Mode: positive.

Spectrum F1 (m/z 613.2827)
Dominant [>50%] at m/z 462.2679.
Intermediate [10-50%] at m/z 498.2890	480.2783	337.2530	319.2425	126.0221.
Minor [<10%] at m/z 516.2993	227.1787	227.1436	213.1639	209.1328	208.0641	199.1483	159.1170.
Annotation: The ion is C26H49N2O10S2+. RT = 2.6 min

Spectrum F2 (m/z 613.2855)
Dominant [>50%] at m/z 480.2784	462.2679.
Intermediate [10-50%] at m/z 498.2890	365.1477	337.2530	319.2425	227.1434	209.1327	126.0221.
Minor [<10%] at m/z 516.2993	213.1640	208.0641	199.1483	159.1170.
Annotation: The ion is C26H49N2O10S2+. RT = 2.9 min

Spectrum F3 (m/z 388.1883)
Dominant [>50%] at m/z 86.0967 [C5H12N+].
Intermediate [10-50%] at m/z 275.1031 [C14H15N2O4+]	245.1295 [C14H17N2O2+].
Minor [<10%] at m/z 388.1844 [precursor]	273.1236 [C15H17N2O3+]	213.1238 [C10H17N2O3+]	202.0862 [C12H12NO2+]	184.0762	181.1059	180.1021 [C10H14NO2+]	166.0865 [C9H12NO2+]	120.0811 [C8H10N+]	116.0708 [C5H10NO2+]	88.0395.
Annotation: Ion C20H26N3O5+, likely [M+H]+ of C20H25N3O5; structure open. Class: Carboxylic acids and derivatives. A better scan would help confirm this. RT = 2.4 min.
Candidates for C20H25N3O5 [M+H]+, with the chance of each: O=CN1CCCC1C(=O)NC(Cc1ccccc1)C(=O)N1CCCC1C(=O)O (in silico) (16%) | other (84%)

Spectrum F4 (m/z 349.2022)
Dominant [>50%] at m/z 349.2017 [precursor]	331.1914 [C20H27O4+ (loss of H2O)]	224.0922.
Intermediate [10-50%] at m/z 313.1808 [C20H25O3+ (loss of 2 H2O)]	303.1961 [C19H27O3+ (loss of CH2O2)]	289.1804 [C18H25O3+ (loss of C2H4O2)]	289.1446 [C17H21O4+ (loss of C3H8O)]	285.1855 [C19H25O2+ (loss of CH2O2 + H2O)]	271.1699 [C18H23O2+ (loss of C2H6O3)]	267.1751 [C19H23O+ (loss of CH6O4)]	243.1749 [C17H23O+]	243.1384 [C16H19O2+]	225.1643 [C17H21+]	164.0708.
Annotation: Ion C20H29O5+, likely [M+H]+ of C20H28O5; structure open. RT = 2.7 min

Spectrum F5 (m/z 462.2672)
Dominant [>50%] at m/z 462.2678 [precursor]	337.2530 [C24H33O+]	126.0222 [C2H8NO3S+].
Intermediate [10-50%] at m/z 319.2424 [C24H31+]	227.1435 [C16H19O+]	213.1646 [C16H21+]	209.1329 [C16H17+]	208.0642 [C7H14NO4S+]	199.1481 [C15H19+]	185.1329 [C14H17+]	161.1327 [C12H17+]	159.1172 [C12H15+]	145.1015 [C11H13+]	105.0703 [C8H9+].
Annotation: Ion formula probably C26H40NO4S+. May be an in-source fragment. RT = 2.9 min

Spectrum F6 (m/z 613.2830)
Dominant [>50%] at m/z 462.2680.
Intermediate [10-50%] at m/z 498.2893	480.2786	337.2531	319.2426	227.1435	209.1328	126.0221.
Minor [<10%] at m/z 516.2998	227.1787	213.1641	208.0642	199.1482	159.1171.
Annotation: The ion is C26H49N2O10S2+. RT = 2.9 min

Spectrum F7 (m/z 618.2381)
Dominant [>50%] at m/z 520.2709 [C26H43NNaO6S+ (loss of H2O4S)]	148.0041.
Intermediate [10-50%] at m/z 538.2806 [C26H45NNaO7S+ (loss of SO3)]	502.2610	484.2502	395.2564.
Minor [<10%] at m/z 465.2707	413.2662 [C24H38NaO4+]	377.2455	359.2362	337.2529	319.2444	213.1244	86.0969.
Annotation: [M+Na]+ of C26H45NO10S2; a weak lead is 3-Sulfocholyltaurine, CC(CCC(=O)NCCS(=O)(=O)O)C1CCC2C3C(O)CC4CC(OS(=O)(=O)O)CCC4(C)C3CC(O)C12C or something close to it. RT = 2.8 min.
Candidates for C26H45NO10S2 [M+Na]+, with the chance of each: 3-Sulfocholyltaurine, CC(CCC(=O)NCCS(=O)(=O)O)C1CCC2C3C(O)CC4CC(OS(=O)(=O)O)CCC4(C)C3CC(O)C12C (14%) | CC(CCC(=O)NCCS(=O)(=O)O)C1CCC2C3C(OS(=O)(=O)O)CC4CC(O)CCC4(C)C3CC(O)C12C (9%) | CC(CCC(=O)NCCS(=O)(=O)O)C1CCC2C3C(OS(=O)(=O)O)C(O)C4CC(O)CCC4(C)C3CCC12C (7%) | other (70%)

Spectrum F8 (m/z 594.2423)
Dominant [>50%] at m/z 478.2629	460.2521	335.2375 [C24H31O+]	126.0221 [C2H8NO3S+].
Intermediate [10-50%] at m/z 353.2477 [C24H33O2+]	317.2268 [C24H29+]	253.1590 [C18H21O+]	235.1486 [C18H19+]	227.1433 [C16H19O+]	208.0641 [C7H14NO4S+].
Minor [<10%] at m/z 229.1593 [C16H21O+]	225.1640 [C17H21+]	209.1329 [C16H17+]	199.1485 [C15H19+].
Annotation: Ion C26H44NO10S2+, likely [M+H]+ of C26H43NO10S2; structure open. Class: Steroids and steroid derivatives. RT = 2.6 min.
Candidates for C26H43NO10S2 [M+H]+, with the chance of each: CC(CCC(=O)NCCS(=O)(=O)O)C1CCC2C3C(OS(=O)(=O)O)CC4CC(=O)CCC4(C)C3CC(O)C12C (in silico) (10%) | CC(CCC(=O)NCCS(=O)(=O)O)C1CCC2C3C(=O)CC4CC(OS(=O)(=O)O)CCC4(C)C3CC(O)C12C (in silico) (4%) | CC(CCC(=O)NCCS(=O)(=O)O)C1CCC2C3C(O)CC4CC(=O)CCC4(C)C3CC(OS(=O)(=O)O)C12C (in silico) (3%) | other (83%)

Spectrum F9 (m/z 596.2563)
Dominant [>50%] at m/z 462.2682 [C22H40NO9+]	337.2532 [C24H33O+].
Intermediate [10-50%] at m/z 480.2782	319.2426 [C24H31+]	227.1436 [C16H19O+]	209.1329 [C16H17+]	208.0643 [C7H14NO4S+]	126.0222 [C2H8NO3S+].
Minor [<10%] at m/z 227.1784	225.1638 [C17H21+]	213.1642 [C16H21+]	211.1489 [C16H19+]	199.1485 [C15H19+]	159.1172 [C12H15+].
Annotation: [M+H]+ of C26H45NO10S2; a weak lead is 3-Sulfocholyltaurine, CC(CCC(=O)NCCS(=O)(=O)O)C1CCC2C3C(O)CC4CC(OS(=O)(=O)O)CCC4(C)C3CC(O)C12C or something close to it. Class: Steroids and steroid derivatives. RT = 2.8 min.
Candidates for C26H45NO10S2 [M+H]+, with the chance of each: 3-Sulfocholyltaurine, CC(CCC(=O)NCCS(=O)(=O)O)C1CCC2C3C(O)CC4CC(OS(=O)(=O)O)CCC4(C)C3CC(O)C12C (31%) | CC(CCC(=O)NCCS(=O)(=O)O)C1CCC2C3C(OS(=O)(=O)O)CC4CC(O)CCC4(C)C3CC(O)C12C (12%) | CC(CCC(=O)NCCS(=O)(=O)O)C1CCC2C3C(OS(=O)(=O)O)C(O)C4CC(O)CCC4(C)C3CCC12C (4%) | other (53%)

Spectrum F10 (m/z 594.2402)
Dominant [>50%] at m/z 478.2630 [C22H40NO10+]	126.0222 [C2H8NO3S+].
Intermediate [10-50%] at m/z 460.2524	353.2480 [C24H33O2+]	335.2375 [C24H31O+]	243.1748 [C17H23O+]	229.1591 [C16H21O+]	208.0642 [C7H14NO4S+].
Minor [<10%] at m/z 317.2270 [C24H29+]	253.1586 [C18H21O+]	227.1433 [C16H19O+]	225.1640 [C17H21+]	211.1485 [C16H19+]	133.1013 [C10H13+].
Annotation: Ion C26H44NO10S2+, likely [M+H]+ of C26H43NO10S2; structure open. Class: Steroids and steroid derivatives. RT = 2.6 min.
Candidates for C26H43NO10S2 [M+H]+, with the chance of each: CC(CCC(=O)NCCS(=O)(=O)O)C1CCC2C3C(OS(=O)(=O)O)CC4CC(=O)CCC4(C)C3CC(O)C12C (in silico) (8%) | CC(CCC(=O)NCCS(=O)(=O)O)C1CCC2C3C(O)C=C4CC(OS(=O)(=O)O)CCC4(C)C3CC(O)C12C (7%) | CC(CCC(=O)NCCS(=O)(=O)O)C1CCC2C3C(O)CC4CC(=O)CCC4(C)C3CC(OS(=O)(=O)O)C12C (in silico) (6%) | other (79%)

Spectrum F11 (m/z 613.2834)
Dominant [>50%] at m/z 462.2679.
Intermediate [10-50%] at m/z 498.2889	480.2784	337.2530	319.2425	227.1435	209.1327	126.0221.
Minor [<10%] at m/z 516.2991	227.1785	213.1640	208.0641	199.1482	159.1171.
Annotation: The ion is C26H49N2O10S2+. RT = 2.8 min

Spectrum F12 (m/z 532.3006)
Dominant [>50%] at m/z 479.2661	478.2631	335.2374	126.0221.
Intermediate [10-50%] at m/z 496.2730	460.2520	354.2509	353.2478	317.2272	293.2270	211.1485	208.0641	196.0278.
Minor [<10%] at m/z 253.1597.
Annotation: No confident formula. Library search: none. RT = 2.5 min

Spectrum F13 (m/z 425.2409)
Dominant [>50%] at m/z 196.1334 [C11H18NO2+]	168.1385 [C10H18NO+].
Intermediate [10-50%] at m/z 408.2137 [C20H30N3O6+ (loss of NH3)]	310.1766 [C15H24N3O4+]	196.0608 [C9H10NO4+]	116.0708 [C5H10NO2+].
Minor [<10%] at m/z 311.1609	213.1241	212.1038.
Annotation: Ion C20H33N4O6+, likely [M+H]+ of C20H32N4O6; structure open. RT = 2.5 min

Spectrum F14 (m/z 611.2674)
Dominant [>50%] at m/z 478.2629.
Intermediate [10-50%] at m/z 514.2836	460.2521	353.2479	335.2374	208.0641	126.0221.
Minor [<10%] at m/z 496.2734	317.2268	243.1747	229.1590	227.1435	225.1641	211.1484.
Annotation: Ion C26H47N2O10S2+, likely [M+NH4]+ of C26H43NO10S2; structure open. RT = 2.5 min

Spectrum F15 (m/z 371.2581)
Dominant [>50%] at m/z 371.2580 [precursor]	353.2476 [C24H33O2+ (loss of H2O)]	353.1746.
Intermediate [10-50%] at m/z 335.2379 [C24H31O+ (loss of 2 H2O)]	289.1230	211.1486 [C16H19+]	197.1330 [C15H17+]	159.1171 [C12H15+]	157.1016 [C12H13+]	145.1016 [C11H13+]	95.0857 [C7H11+].
Minor [<10%] at m/z 317.2281 [C24H29+ (loss of 3 H2O)]	185.1330 [C14H17+]	81.0702 [C6H9+].
Annotation: Ion C24H35O3+, likely [M+H-2H2O]+ of C24H38O5; structure open. Class: Steroids and steroid derivatives. RT = 3.1 min.
Candidates for C24H38O5 [M+H-2H2O]+, with the chance of each: CC(CCC(=O)O)C1CCC2C3C(=CC(O)C12C)C1(C)CCC(O)CC1CC3O (12%) | CC(CCC(=O)O)C1CCC2C3C(=O)C(O)C4CC(O)CCC4(C)C3CCC12C (10%) | CC(CCC(=O)O)C1CCC2C3C(O)C=C4CC(O)CCC4(C)C3C(O)CC12C (3%) | other (75%)

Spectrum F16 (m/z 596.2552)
Dominant [>50%] at m/z 462.2679	337.2530 [C24H33O+].
Intermediate [10-50%] at m/z 319.2426 [C24H31+]	227.1437 [C16H19O+]	209.1329 [C16H17+]	208.0642 [C7H14NO4S+]	126.0222 [C2H8NO3S+].
Minor [<10%] at m/z 480.2786	241.1952 [C18H25+]	227.1789 [C17H23+]	213.1642 [C16H21+]	211.1483 [C16H19+]	199.1485 [C15H19+]	159.1171 [C12H15+].
Annotation: The ion is C26H46NO10S2+. Class: Steroids and steroid derivatives. RT = 2.7 min

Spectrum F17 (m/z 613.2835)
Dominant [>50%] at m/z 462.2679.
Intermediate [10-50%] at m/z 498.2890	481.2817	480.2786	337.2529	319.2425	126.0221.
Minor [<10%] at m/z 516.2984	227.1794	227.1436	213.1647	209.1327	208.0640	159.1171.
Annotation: The ion is C26H49N2O10S2+. RT = 3.0 min

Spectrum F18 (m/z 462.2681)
Dominant [>50%] at m/z 462.2679 [precursor]	337.2531 [C24H33O+]	319.2426 [C24H31+]	126.0222 [C2H8NO3S+].
Intermediate [10-50%] at m/z 292.1183	227.1789 [C17H23+]	227.1437 [C16H19O+]	213.1642 [C16H21+]	209.1328 [C16H17+]	208.0642 [C7H14NO4S+]	199.1485 [C15H19+]	185.1328 [C14H17+]	159.1172 [C12H15+]	154.0865 [C8H12NO2+].
Annotation: Ion formula probably C26H40NO4S+. RT = 2.8 min

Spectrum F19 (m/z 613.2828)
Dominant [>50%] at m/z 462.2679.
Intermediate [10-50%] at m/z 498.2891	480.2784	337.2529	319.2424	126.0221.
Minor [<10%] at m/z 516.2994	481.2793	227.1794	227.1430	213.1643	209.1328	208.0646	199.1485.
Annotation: The ion is C26H49N2O10S2+. RT = 3.1 min

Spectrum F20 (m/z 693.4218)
Dominant [>50%] at m/z 382.2343 [C19H32N3O5+]	283.1656	213.1237 [C10H17N2O3+]	184.0971 [C9H14NO3+].
Intermediate [10-50%] at m/z 481.3031 [C24H41N4O6+]	255.1708 [C13H23N2O3+]	156.1021 [C8H14NO2+]	116.0708 [C5H10NO2+].
Minor [<10%] at m/z 354.2391 [C18H32N3O4+]	312.1934	180.1020	166.0867	159.0922	86.0967.
Annotation: Ion C34H57N6O9+, likely [M+H]+ of C34H56N6O9; structure open. RT = 2.4 min.
Candidates for C34H56N6O9 [M+H]+, with the chance of each: CC(O)CC(=O)N1CCCC1C(=O)NC(C(=O)NC(C(=O)NC(C(=O)N1CCCC1C(=O)N1CCCC1C(=O)O)C(C)C)C(C)C)C(C)C (in silico) (18%) | other (82%)

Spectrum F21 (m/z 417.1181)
Dominant [>50%] at m/z 367.0818 [C20H15O7+ (loss of CH6O2)]	221.0449 [C11H9O5+]	192.0784 [C11H12O3+•]	161.0600 [C10H9O2+].
Intermediate [10-50%] at m/z 417.1151 [precursor]	292.1187	232.0967	207.0293 [C10H7O5+]	193.0501 [C10H9O4+]	191.0705 [C11H11O3+]	179.0345 [C9H7O4+]	160.0520 [C10H8O2+•]	132.0572 [C9H8O+•]	131.0493 [C9H7O+].
Annotation: [M+H]+ of C21H20O9; a weak lead is Cleomiscosin C, COc1cc(C2Oc3c(OC)cc4ccc(=O)oc4c3OC2CO)cc(OC)c1O or something close to it. Class: Coumarinolignans. RT = 3.2 min.
Candidates for C21H20O9 [M+H]+, with the chance of each: Cleomiscosin C, COc1cc(C2Oc3c(OC)cc4ccc(=O)oc4c3OC2CO)cc(OC)c1O (23%) | Clemiscosin D, COc1cc(C2Oc3c(c(OC)cc4ccc(=O)oc34)OC2CO)cc(OC)c1O (10%) | Aleuritin, COc1cc(C2Oc3c(OC)cc4oc(=O)ccc4c3OC2CO)cc(OC)c1O (4%) | other (63%)

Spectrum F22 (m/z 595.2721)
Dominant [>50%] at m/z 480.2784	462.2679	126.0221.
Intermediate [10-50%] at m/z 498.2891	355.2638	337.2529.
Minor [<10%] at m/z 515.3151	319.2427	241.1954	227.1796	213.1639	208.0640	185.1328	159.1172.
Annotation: Ion formula probably C26H47N2O9S2+. This ion alone may not settle the call. RT = 3.2 min

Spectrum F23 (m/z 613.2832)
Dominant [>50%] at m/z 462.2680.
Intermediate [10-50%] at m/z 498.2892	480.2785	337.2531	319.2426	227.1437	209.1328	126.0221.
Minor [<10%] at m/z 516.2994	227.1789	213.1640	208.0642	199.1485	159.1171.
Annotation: The ion is C26H49N2O10S2+. RT = 2.7 min

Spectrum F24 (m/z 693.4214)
Dominant [>50%] at m/z 283.1656	213.1237 [C10H17N2O3+]	184.0971 [C9H14NO3+].
Intermediate [10-50%] at m/z 481.3026 [C24H41N4O6+]	382.2343 [C19H32N3O5+]	156.1022 [C8H14NO2+]	116.0708 [C5H10NO2+].
Minor [<10%] at m/z 453.3091	354.2405	312.1923	255.1701 [C13H23N2O3+]	180.1026	166.0865	86.0969.
Annotation: Ion C34H57N6O9+, likely [M+H]+ of C34H56N6O9; structure open. RT = 2.5 min.
Candidates for C34H56N6O9 [M+H]+, with the chance of each: CC(O)CC(=O)N1CCCC1C(=O)NC(C(=O)NC(C(=O)NC(C(=O)N1CCCC1C(=O)N1CCCC1C(=O)O)C(C)C)C(C)C)C(C)C (in silico) (18%) | other (82%)

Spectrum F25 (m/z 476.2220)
Dominant [>50%] at m/z 213.1237 [C10H17N2O3+].
Intermediate [10-50%] at m/z 117.0370 [C5H9OS+]	116.0708 [C5H10NO2+].
Annotation: Ion formula probably C24H34N3O5S+. Class: Polypeptides. RT = 3.1 min

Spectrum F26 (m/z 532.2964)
Dominant [>50%] at m/z 126.0222 [C2H8NO3S+].
Intermediate [10-50%] at m/z 532.3041	478.2641 [C26H40NO5S+ (loss of 3 H2O)]	460.2516 [C26H38NO4S+ (loss of H8O4)]	353.2479 [C24H33O2+]	335.2377 [C24H31O+]	213.1236	211.1478 [C16H19+]	208.0644 [C7H14NO4S+]	120.0807 [C8H10N+]	116.0704 [C5H10NO2+]	86.0967 [C5H12N+].
Minor [<10%] at m/z 317.2275 [C24H29+]	127.0869.
Annotation: Ion C26H46NO8S+, likely [M+H]+ of C26H45NO8S; structure open. Class: Steroids and steroid derivatives. RT = 2.3 min.
Candidates for C26H45NO8S [M+H]+, with the chance of each: CC(CCC(=O)NCCS(=O)(=O)O)C1CCC2(O)C3C(O)CC4CC(O)CC(O)C4(C)C3CCC12C (4%) | CC(CCC(=O)NCCS(=O)(=O)O)C1CCC2C3C(O)C(O)C4CC(O)CCC4(C)C3CC(O)C12C (in silico) (3%) | CC(CCC(=O)NCCS(=O)(=O)O)C1C(O)CC2C3C(O)C(O)C4CC(O)CCC4(C)C3CCC21C (in silico) (3%) | other (90%)

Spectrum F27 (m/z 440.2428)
Dominant [>50%] at m/z 184.0737 [C5H15NO4P+]	104.1072 [C5H14NO+].
Intermediate [10-50%] at m/z 440.2417 [precursor]	86.0967 [C5H12N+].
Minor [<10%] at m/z 422.2297 [C19H37NO7P+ (loss of H2O)]	257.1748	125.0001 [C2H6O4P+].
Annotation: Tentatively the lipid PC 11:0 (C19H38NO8P, [M+H]+). RT = 2.7 min

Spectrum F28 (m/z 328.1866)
Dominant [>50%] at m/z 196.1336 [C11H18NO2+]	168.1386 [C10H18NO+].
Intermediate [10-50%] at m/z 116.0708 [C5H10NO2+]	86.0967 [C5H12N+].
Minor [<10%] at m/z 328.1880 [precursor]	230.1144 [C9H16N3O4+ (loss of C6H10O)]	229.1555	213.1613	213.0884	185.1651 [C10H21N2O+]	99.0806 [C6H11O+].
Annotation: Ion C15H26N3O5+, likely [M+H]+ of C15H25N3O5; structure open. RT = 2.3 min.
Candidates, with the chance of each: CCCCCC(=O)N1CCCC1C(=O)NC(CC(N)=O)C(=O)O as [M+H]+ (in silico) (9%) | CCCCCC(=O)N1CCCC1C(=O)ON1C(=O)CCC1=O as [M+NH4]+ (6%) | CC1CC(=O)NC1CCCCCC(=O)ON1C(=O)CCC1=O as [M+NH4]+ (5%) | other (80%)

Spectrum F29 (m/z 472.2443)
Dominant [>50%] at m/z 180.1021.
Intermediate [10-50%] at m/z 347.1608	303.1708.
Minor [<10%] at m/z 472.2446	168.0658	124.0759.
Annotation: Tentative formulas, best first: C25H34N3O6+ 0.55. The first would be C25H33N3O6 as [M+H]+. Assuming C25H34N3O6+: peaks explained: 347.1608 C18H23N2O5+, 303.1708 C17H23N2O3+, 180.1021 C10H14NO2+, 168.0658 C8H10NO3+, 124.0759 C7H10NO+. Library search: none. RT = 2.9 min

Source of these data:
Source: Mus musculus
MS platform: Q Exactive
Material: feces
Project: IHCair BSH mouse fecal QE
